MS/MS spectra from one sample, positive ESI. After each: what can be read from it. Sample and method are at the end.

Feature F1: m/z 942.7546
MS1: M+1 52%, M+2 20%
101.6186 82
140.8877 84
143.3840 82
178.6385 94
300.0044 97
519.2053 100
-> Ion formula probably C61H100NO6+. This scan alone may not settle the call. Some main peaks are unassigned, so the spectrum may be mixed. Observed at 19.6 min. Collision energy 30.

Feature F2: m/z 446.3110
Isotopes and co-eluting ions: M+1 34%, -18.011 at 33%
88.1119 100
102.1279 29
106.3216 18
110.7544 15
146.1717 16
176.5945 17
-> Ion formula probably C23H44NO7+. This scan alone may not settle the call. (p = 0.72). Observed at 19.6 min. Collision energy 30.
Fragment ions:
- m/z 88.1119 C5H14N+
- m/z 102.1279 C6H16N+

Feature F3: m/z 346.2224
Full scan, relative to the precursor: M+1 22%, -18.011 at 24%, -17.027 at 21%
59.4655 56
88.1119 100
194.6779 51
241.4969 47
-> Ion formula probably C17H32NO6+. This scan alone may not settle the call. Some main peaks are unassigned, so the spectrum may be mixed. Observed at 19.6 min. Collision energy 30.

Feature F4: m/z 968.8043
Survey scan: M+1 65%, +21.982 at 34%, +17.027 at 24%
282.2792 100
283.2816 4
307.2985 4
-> Ion formula probably C57H111NO8P+. (p = 0.65). Observed at 19.6 min. Collision energy 30.
Chance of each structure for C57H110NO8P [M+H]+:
- 0.25 CCCCCCCCC=CCCCCCCCC(=O)OC(COC=CCCCCCCCCCCCCCCCC)COP(=O)(O)OCCNC(=O)CCCCCCCCCCCCCCC
- 0.04 CCCCCC=CCC=CCCCCCCCCCC(=O)OC(COCCCCCCCCCCCCCCCC)COP(=O)(O)OCCNC(=O)CCCCCCCCCCCCCCC
- 0.03 CCCCC=CCCCCCCCC(=O)OC(COCCCCCCCCCCCCC=CCCCCCCCC)COP(=O)(O)OCCNC(=O)CCCCCCCCCCCCCCC
- 0.68 other
Fragment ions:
- m/z 282.2792 C18H36NO+

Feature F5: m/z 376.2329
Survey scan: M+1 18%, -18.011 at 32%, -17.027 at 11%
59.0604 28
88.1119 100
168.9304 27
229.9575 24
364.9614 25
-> Ion formula probably C18H34NO7+. This scan alone may not settle the call. Some main peaks are unassigned, so the spectrum may be mixed. Observed at 19.6 min. Collision energy 30.

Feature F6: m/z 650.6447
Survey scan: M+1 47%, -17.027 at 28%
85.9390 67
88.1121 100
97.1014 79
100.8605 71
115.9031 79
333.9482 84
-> Ion formula probably C42H84NO3+. This scan alone may not settle the call. Some main peaks are unassigned, so the spectrum may be mixed. Observed at 19.6 min. Collision energy 30.

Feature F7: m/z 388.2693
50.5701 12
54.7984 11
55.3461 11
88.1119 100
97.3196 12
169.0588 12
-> Ion formula probably C20H38NO6+. This scan alone may not settle the call. (p = 0.88) The spectrum may be mixed. Observed at 19.6 min. Collision energy 30.
Fragment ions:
- m/z 88.1119 C5H14N+

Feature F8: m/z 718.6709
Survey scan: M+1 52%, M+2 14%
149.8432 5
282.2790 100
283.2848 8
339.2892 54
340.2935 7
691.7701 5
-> Ranked ion formulas (unconfirmed): C46H88NO4+, score 0.82. If C46H88NO4+: main product ions: 339.2892 C21H39O3+, 282.2790 C18H36NO+. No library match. Observed at 19.6 min. Collision energy 30.

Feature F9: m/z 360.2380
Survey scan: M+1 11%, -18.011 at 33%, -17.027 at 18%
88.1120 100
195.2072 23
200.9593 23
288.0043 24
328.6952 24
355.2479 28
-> Ion formula probably C18H34NO6+. This scan alone may not settle the call. Some main peaks are unassigned, so the spectrum may be mixed. Observed at 19.6 min. Collision energy 30.

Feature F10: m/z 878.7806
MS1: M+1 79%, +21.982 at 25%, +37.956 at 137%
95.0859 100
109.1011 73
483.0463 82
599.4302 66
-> Ion formula probably C54H104NO7+. Observed at 19.6 min. Collision energy 30.
Fragment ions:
- m/z 95.0859 C7H11+
- m/z 109.1011 C8H13+

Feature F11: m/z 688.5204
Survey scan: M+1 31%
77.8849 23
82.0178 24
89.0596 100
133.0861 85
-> C34H74NO12+; most likely C34H70O12 as [M+NH4]+. No structure assigned. (p = 0.72). Observed at 19.6 min. Collision energy 30.
Chance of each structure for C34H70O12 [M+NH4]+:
- 0.18 CCCCCCCCCCCCOCCOCCOCCOCCOCCOCCOCCOCCOCCOCCOCCO
- 0.04 CCCCCCCOCCOCCOCCOCCOCCOCCOCCOCCOCCOCCOCCOCCCCC
- 0.04 CCCCCCOCCOCCOCCOCCOCCOCCOCCOCCOCCOCCOCCOCCCCCC
- 0.74 other
Fragment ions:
- m/z 89.0596 C4H9O2+
- m/z 133.0861 C6H13O3+

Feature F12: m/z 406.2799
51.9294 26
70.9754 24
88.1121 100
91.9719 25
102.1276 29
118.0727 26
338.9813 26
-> Ion formula probably C20H40NO7+. Another ion of the same compound would help confirm this. (p = 0.59) The spectrum may be mixed. Observed at 19.6 min. Collision energy 30.
Fragment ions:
- m/z 88.1121 C5H14N+
- m/z 102.1276 C6H16N+

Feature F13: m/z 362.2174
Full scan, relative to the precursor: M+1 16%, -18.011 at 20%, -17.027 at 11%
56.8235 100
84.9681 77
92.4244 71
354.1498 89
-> Ion formula probably C17H32NO7+. This scan alone may not settle the call. Some main peaks are unassigned, so the spectrum may be mixed. Observed at 19.6 min. Collision energy 30.

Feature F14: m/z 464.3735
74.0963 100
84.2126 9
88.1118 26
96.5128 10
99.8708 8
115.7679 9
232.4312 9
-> Ion formula probably C28H50NO4+. (p = 0.66) The spectrum may be mixed. Observed at 19.7 min. Collision energy 30.
Fragment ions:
- m/z 74.0963 C4H12N+
- m/z 88.1118 C5H14N+

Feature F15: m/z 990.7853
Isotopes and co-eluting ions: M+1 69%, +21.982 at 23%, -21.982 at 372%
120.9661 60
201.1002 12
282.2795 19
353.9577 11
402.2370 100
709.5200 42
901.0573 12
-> Ion formula probably C57H110NNaO8P+. Another ion of the same compound would help confirm this. (p = 0.78). Observed at 19.7 min. Collision energy 30.
Fragment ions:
- m/z 282.2795 C18H36NO+
- m/z 402.2370 C18H38NNaO5P+

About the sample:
Organism or sample type: Caenorhabditis elegans
Acquired on: Thermo Orbitrap ID-X Tribrid
Study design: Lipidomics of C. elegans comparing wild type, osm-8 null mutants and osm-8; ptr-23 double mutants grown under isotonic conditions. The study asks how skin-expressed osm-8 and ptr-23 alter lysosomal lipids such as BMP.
Medium: NGM plates with OP50, 51 mM NaCl
Time: day 1 adult
Method: positive mode lipidomics, C18
Genotype: osm-8(dr170) mutant
Material: whole worms (day 1 adults)
Dataset: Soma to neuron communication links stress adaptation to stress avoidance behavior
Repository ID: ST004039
